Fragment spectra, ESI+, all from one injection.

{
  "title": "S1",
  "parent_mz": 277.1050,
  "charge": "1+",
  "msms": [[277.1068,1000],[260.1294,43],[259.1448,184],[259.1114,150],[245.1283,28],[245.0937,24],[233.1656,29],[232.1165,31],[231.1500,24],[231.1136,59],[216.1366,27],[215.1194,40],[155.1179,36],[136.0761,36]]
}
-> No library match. No confident formula. By mass alone: 155.1179 C8H15N2O+, 136.0761 C8H10NO+. RT = 142 s

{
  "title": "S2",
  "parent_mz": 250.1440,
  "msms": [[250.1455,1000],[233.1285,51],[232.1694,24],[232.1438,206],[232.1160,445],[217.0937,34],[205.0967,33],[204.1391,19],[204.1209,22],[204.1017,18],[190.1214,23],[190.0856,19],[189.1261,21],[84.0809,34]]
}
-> Best ion formula, uncertain: C14H20NO3+. A better scan would help confirm this. RT = 150 s

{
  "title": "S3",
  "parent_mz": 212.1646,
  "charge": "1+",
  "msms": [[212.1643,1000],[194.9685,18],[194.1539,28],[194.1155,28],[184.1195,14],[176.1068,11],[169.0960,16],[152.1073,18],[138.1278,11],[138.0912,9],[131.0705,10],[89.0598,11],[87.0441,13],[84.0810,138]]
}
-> C12H22NO2+; most likely C12H21NO2 as [M+H]+. No structure assigned. Confidence 0.70. RT = 158 s.
Peak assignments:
- 212.1643: C12H22NO2+ (precursor)
- 194.1539: C12H20NO+ (loss of H2O)
- 152.1073: C9H14NO+ (loss of C3H8O)
- 138.1278: C9H16N+ (loss of C3H6O2)
- 138.0912: C8H12NO+ (loss of C4H10O)
- 87.0441: C4H7O2+
- 84.0810: C5H10N+

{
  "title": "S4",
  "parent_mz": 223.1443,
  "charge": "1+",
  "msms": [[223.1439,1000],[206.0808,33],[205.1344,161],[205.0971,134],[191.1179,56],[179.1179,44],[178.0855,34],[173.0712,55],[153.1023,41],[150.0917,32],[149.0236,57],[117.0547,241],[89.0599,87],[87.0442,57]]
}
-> Best ion formula, uncertain: C12H19N2O2+. Confidence 0.72. RT = 161 s.
Peak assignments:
- 223.1439: C12H19N2O2+ (precursor)
- 205.1344: C12H17N2O+ (loss of H2O)
- 191.1179: C11H15N2O+ (loss of CH4O)
- 179.1179: C10H15N2O+ (loss of C2H4O)
- 178.0855: C10H12NO2+ (loss of C2H7N)
- 153.1023: C8H13N2O+ (loss of C4H6O)
- 150.0917: C9H12NO+ (loss of C3H7NO)
- 87.0442: C4H7O2+

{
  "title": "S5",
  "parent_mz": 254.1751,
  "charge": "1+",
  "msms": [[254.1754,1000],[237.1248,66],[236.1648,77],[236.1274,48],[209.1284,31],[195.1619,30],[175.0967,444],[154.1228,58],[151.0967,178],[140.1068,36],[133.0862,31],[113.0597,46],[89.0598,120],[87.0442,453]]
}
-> The ion is C14H24NO3+. A better scan would help confirm this. Confidence 0.97. RT = 167 s.
Peak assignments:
- 254.1754: C14H24NO3+ (precursor)
- 236.1648: C14H22NO2+ (loss of H2O)
- 154.1228: C9H16NO+
- 140.1068: C8H14NO+
- 113.0597: C6H9O2+
- 87.0442: C4H7O2+

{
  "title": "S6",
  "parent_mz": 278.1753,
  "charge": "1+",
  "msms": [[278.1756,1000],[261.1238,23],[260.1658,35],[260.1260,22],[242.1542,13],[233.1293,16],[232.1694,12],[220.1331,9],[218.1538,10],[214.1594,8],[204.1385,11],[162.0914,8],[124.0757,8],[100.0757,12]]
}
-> C16H24NO3+; most likely C16H23NO3 as [M+H]+. No structure assigned. Confidence 0.88. RT = 170 s.
Structure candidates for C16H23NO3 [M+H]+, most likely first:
- 6% O=C1CC2CC3CC14C(O)CCN1CCCC24C1(O)C3
- 5% Neohuperzinine, CC1CC2C(=O)C(O)C3=CCCN4CCCC32C4(O)C1
- 4% CC1CC2CC(=O)C3CCCN4C(=O)CCC23C4(O)C1
- 85% none of these
Peak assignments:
- 278.1756: C16H24NO3+ (precursor)
- 242.1542: C16H20NO+ (loss of 2 H2O)
- 232.1694: C15H22NO+ (loss of CH2O2)
- 220.1331: C13H18NO2+ (loss of C3H6O)
- 218.1538: C14H20NO+ (loss of C2H4O2)
- 214.1594: C15H20N+ (loss of CH2O2 + H2O)
- 204.1385: C13H18NO+ (loss of C3H6O2)
- 162.0914: C10H12NO+
- 124.0757: C7H10NO+
- 100.0757: C5H10NO+

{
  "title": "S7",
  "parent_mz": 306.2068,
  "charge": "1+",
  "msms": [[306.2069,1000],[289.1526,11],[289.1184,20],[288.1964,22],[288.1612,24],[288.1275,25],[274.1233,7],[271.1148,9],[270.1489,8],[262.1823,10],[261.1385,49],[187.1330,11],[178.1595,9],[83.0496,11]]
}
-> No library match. No confident formula. Neutral losses: H2O to 288.1964. By mass alone: 83.0496 C5H7O+. RT = 178 s

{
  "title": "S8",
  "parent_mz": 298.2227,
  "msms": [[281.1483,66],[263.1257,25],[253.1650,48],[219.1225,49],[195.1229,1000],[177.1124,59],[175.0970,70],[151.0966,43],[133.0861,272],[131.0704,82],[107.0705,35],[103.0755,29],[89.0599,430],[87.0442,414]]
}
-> Best ion formula, uncertain: C13H32NO6+. Confidence 0.61. RT = 187 s.
Peak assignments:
- 253.1650: C11H25O6+ (loss of C2H7N)
- 195.1229: C8H19O5+
- 151.0966: C6H15O4+
- 133.0861: C6H13O3+
- 131.0704: C6H11O3+
- 89.0599: C4H9O2+
- 87.0442: C4H7O2+

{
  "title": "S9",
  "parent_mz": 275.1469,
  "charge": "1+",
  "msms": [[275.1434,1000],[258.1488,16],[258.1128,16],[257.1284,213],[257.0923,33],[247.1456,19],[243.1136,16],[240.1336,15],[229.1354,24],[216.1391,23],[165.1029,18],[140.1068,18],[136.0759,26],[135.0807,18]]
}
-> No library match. No confident formula. By mass alone: 165.1029 C9H13N2O+, 140.1068 C8H14NO+, 136.0759 C8H10NO+, 135.0807 C9H11O+. RT = 193 s

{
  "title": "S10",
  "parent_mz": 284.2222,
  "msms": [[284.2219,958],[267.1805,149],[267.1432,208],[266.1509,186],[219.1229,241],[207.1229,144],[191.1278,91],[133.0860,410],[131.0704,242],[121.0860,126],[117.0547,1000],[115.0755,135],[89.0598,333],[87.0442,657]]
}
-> Best ion formula, uncertain: C16H30NO3+. Confidence 0.56. RT = 196 s.
Peak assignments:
- 284.2219: C16H30NO3+ (precursor)
- 131.0704: C6H11O3+
- 121.0860: C5H13O3+
- 117.0547: C5H9O3+
- 115.0755: C6H11O2+
- 87.0442: C4H7O2+

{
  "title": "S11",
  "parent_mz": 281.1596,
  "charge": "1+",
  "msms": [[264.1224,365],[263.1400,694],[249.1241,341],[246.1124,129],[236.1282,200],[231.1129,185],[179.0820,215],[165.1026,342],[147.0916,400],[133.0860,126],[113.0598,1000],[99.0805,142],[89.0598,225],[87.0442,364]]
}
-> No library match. No confident formula. By mass alone: 165.1026 C9H13N2O+, 147.0916 C9H11N2+, 133.0860 C6H13O3+, 99.0805 C6H11O+, 89.0598 C4H9O2+, 87.0442 C4H7O2+. RT = 201 s

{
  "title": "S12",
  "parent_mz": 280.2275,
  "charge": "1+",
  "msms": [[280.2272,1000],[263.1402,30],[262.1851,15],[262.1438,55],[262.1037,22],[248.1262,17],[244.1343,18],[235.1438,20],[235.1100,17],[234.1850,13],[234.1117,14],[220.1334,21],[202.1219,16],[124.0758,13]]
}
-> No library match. No confident formula. Neutral losses: C2H6O to 234.1850. By mass alone: 124.0758 C7H10NO+. RT = 207 s

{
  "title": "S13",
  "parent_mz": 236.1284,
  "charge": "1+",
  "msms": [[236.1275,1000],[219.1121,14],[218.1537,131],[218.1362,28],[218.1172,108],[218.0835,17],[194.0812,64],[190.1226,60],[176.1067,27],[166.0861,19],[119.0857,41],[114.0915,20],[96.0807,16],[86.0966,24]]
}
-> The ion is C13H18NO3+. Confidence 0.98. RT = 208 s.
Peak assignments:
- 236.1275: C13H18NO3+ (precursor)
- 218.1172: C13H16NO2+ (loss of H2O)
- 194.0812: C10H12NO3+ (loss of C3H6)
- 190.1226: C12H16NO+ (loss of CH2O2)
- 176.1067: C11H14NO+ (loss of C2H4O2)
- 166.0861: C9H12NO2+ (loss of C4H6O)
- 119.0857: C9H11+
- 114.0915: C6H12NO+
- 96.0807: C6H10N+
- 86.0966: C5H12N+

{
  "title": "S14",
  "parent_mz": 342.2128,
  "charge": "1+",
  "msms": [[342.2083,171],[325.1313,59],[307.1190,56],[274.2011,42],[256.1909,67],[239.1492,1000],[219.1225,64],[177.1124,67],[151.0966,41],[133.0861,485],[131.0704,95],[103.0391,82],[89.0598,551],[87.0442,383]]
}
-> C14H32NO8+; most likely C14H28O8 as [M+NH4]+. No structure assigned. Confidence 0.84. RT = 209 s.
Structure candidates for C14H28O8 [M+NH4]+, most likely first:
- 5% COC(=O)CCOCCOCCOCCOCCOCCO
- 4% CC(C)(OCCOCCOCCOCCOCCO)C(=O)O (in silico)
- 3% formylmethyl hexaethylene glycol, O=CCOCCOCCOCCOCCOCCOCCO
- 88% none of these
Peak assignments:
- 239.1492: C10H23O6+
- 177.1124: C8H17O4+
- 151.0966: C6H15O4+
- 133.0861: C6H13O3+
- 131.0704: C6H11O3+
- 103.0391: C4H7O3+
- 89.0598: C4H9O2+
- 87.0442: C4H7O2+

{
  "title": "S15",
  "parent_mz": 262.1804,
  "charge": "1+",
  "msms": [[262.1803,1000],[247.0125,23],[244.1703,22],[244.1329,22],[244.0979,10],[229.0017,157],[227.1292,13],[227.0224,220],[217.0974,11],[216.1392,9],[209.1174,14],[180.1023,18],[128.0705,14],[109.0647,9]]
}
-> Best ion formula, uncertain: C16H24NO2+. RT = 210 s

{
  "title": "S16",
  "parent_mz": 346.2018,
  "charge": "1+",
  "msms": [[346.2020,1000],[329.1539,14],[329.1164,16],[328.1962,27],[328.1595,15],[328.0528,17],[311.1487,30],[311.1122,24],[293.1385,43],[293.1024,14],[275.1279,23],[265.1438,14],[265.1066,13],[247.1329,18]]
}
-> Best ion formula, uncertain: C20H28NO4+. This ion alone may not settle the call. Confidence 0.66. RT = 212 s.
Peak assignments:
- 346.2020: C20H28NO4+ (precursor)
- 275.1279: C16H19O4+ (loss of C4H9N)
- 265.1438: C15H21O4+ (loss of C5H7N)
- 247.1329: C15H19O3+ (loss of C5H9NO)

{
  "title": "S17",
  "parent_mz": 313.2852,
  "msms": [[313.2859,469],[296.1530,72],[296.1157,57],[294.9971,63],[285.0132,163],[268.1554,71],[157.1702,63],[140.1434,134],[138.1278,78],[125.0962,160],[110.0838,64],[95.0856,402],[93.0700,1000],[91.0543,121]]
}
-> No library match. Ranked ion formulas (unconfirmed): C18H37N2O2+ (score 0.42, explains 72%). By mass alone: 157.1702 C9H21N2+, 140.1434 C9H18N+, 138.1278 C9H16N+, 125.0962 C8H13O+, 95.0856 C7H11+, 93.0700 C7H9+, 91.0543 C7H7+. RT = 214 s

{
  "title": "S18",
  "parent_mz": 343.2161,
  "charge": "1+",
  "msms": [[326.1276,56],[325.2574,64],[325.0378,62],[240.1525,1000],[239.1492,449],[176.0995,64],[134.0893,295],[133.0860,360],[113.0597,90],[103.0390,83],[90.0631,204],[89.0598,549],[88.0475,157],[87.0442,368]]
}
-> Best ion formula, uncertain: C14H32NO8+. What was isolated is the M+1 isotope of that ion. Confidence 0.59. RT = 216 s

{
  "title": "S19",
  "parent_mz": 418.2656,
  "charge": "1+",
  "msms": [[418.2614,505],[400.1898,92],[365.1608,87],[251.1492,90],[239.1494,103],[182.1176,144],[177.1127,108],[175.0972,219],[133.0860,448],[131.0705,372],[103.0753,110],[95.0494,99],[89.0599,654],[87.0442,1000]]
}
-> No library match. No confident formula. By mass alone: 133.0860 C6H13O3+, 131.0705 C6H11O3+, 103.0753 C5H11O2+, 95.0494 C6H7O+, 89.0599 C4H9O2+, 87.0442 C4H7O2+. RT = 219 s

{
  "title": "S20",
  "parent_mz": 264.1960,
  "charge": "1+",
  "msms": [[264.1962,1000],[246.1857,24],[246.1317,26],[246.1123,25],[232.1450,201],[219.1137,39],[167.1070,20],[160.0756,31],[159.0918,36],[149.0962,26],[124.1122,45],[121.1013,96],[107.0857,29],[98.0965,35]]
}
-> C16H26NO2+; most likely C16H25NO2 as [M+H]+. No structure assigned. RT = 224 s

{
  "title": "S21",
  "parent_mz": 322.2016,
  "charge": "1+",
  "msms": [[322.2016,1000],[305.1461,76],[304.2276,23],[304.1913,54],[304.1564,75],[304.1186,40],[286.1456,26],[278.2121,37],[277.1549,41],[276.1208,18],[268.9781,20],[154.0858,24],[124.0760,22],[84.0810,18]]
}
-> Best ion formula, uncertain: C18H28NO4+. This spectrum alone may not be enough to confirm it. RT = 225 s

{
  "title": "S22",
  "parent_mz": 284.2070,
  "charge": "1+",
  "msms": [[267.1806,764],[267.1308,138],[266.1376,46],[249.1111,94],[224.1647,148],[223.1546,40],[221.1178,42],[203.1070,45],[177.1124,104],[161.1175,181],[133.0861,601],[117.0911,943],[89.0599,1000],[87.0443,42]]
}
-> [M+NH4]+ of C12H26O6; a weak lead is 3,6,9,12,15-Pentaoxaheptadecan-1-ol, CCOCCOCCOCCOCCOCCO or something close to it. Class: Organooxygen compounds. Confidence 0.50. RT = 226 s.
Structure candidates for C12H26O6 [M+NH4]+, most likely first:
- 34% 3,6,9,12,15-Pentaoxaheptadecan-1-ol, CCOCCOCCOCCOCCOCCO
- 66% none of these
Peak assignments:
- 267.1806: C12H27O6+ (loss of NH3)
- 223.1546: C10H23O5+ (loss of C2H7NO)
- 133.0861: C6H13O3+
- 117.0911: C6H13O2+
- 89.0599: C4H9O2+
- 87.0443: C4H7O2+

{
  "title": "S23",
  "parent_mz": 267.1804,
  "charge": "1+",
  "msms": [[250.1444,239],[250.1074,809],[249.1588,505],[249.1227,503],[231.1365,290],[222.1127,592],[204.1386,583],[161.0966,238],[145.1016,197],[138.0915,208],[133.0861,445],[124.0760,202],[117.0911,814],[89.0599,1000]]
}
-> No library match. No confident formula. By mass alone: 138.0915 C8H12NO+, 133.0861 C6H13O3+, 124.0760 C7H10NO+, 117.0911 C6H13O2+, 89.0599 C4H9O2+. RT = 227 s

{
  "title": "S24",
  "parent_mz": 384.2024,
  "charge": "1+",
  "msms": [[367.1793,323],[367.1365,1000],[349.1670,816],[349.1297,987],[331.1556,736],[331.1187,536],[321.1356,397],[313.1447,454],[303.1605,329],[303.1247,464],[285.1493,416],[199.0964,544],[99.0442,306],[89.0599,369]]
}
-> C19H30NO7+; most likely C19H26O7 as [M+NH4]+. No structure assigned. RT = 227 s

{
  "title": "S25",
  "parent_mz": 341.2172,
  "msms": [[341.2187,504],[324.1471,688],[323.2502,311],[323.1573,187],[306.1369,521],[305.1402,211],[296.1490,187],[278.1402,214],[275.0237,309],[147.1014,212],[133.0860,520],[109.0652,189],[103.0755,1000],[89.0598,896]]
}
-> Best ion formula, uncertain: C15H33O8+. Confidence 0.57. RT = 232 s.
Structure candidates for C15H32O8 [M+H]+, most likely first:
- 38% COCCOCCOCCOCCOCCOCCOCCO
- 62% none of these
Peak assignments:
- 341.2187: C15H33O8+ (precursor)
- 147.1014: C7H15O3+
- 133.0860: C6H13O3+
- 109.0652: C7H9O+
- 103.0755: C5H11O2+
- 89.0598: C4H9O2+

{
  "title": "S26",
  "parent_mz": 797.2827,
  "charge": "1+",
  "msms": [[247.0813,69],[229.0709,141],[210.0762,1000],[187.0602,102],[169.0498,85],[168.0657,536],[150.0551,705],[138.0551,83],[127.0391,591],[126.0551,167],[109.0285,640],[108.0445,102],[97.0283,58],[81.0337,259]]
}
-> Best ion formula, uncertain: C32H49N2O21+. Confidence 0.55. RT = 235 s.
Peak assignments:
- 247.0813: C10H15O7+
- 229.0709: C10H13O6+
- 210.0762: C10H12NO4+
- 187.0602: C8H11O5+
- 169.0498: C8H9O4+
- 168.0657: C8H10NO3+
- 150.0551: C8H8NO2+
- 138.0551: C7H8NO2+
- 127.0391: C6H7O3+
- 126.0551: C6H8NO2+
- 109.0285: C6H5O2+
- 108.0445: C6H6NO+
- 97.0283: C5H5O2+
- 81.0337: C5H5O+

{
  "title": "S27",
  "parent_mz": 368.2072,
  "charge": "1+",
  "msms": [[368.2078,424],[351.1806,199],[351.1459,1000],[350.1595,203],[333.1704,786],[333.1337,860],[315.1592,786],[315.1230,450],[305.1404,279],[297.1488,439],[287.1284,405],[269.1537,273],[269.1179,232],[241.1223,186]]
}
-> C19H30NO6+; most likely C19H26O6 as [M+NH4]+. No structure assigned. Confidence 0.99. RT = 236 s.
Peak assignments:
- 368.2078: C19H30NO6+ (precursor)
- 351.1806: C19H27O6+ (loss of NH3)
- 333.1704: C19H25O5+ (loss of H2O + NH3)
- 315.1592: C19H23O4+ (loss of 2 H2O + NH3)
- 297.1488: C19H21O3+ (loss of H9NO3)
- 287.1284: C17H19O4+ (loss of C2H11NO2)
- 269.1537: C18H21O2+ (loss of CH9NO4)
- 269.1179: C17H17O3+ (loss of C2H13NO3)
- 241.1223: C16H17O2+

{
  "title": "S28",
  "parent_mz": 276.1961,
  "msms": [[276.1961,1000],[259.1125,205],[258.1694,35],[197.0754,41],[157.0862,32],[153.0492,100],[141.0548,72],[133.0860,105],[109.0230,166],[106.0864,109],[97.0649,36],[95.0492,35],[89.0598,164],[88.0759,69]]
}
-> Best ion formula, uncertain: C17H26NO2+. RT = 237 s

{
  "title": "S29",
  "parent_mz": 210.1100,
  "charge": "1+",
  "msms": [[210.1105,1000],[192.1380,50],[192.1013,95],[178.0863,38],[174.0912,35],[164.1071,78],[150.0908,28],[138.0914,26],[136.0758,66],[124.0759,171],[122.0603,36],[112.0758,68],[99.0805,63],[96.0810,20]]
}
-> Best ion formula, uncertain: C9H17NNaO3+. Confidence 0.52. RT = 238 s.
Peak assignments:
- 210.1105: C9H17NNaO3+ (precursor)
- 150.0908: C9H12NO+ (loss of H5NaO2)
- 138.0914: C8H12NO+ (loss of CH5NaO2)
- 136.0758: C8H10NO+ (loss of CH7NaO2)
- 124.0759: C7H10NO+ (loss of C2H7NaO2)
- 122.0603: C7H8NO+ (loss of C2H9NaO2)
- 112.0758: C6H10NO+ (loss of C3H7NaO2)
- 99.0805: C6H11O+
- 96.0810: C6H10N+

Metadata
Source given for the study: Ocean Environmental Samples
Mass spectrometer: Q Exactive
Run details: method: Q Exactive
Project: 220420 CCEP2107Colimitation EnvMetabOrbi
Tags: Ocean
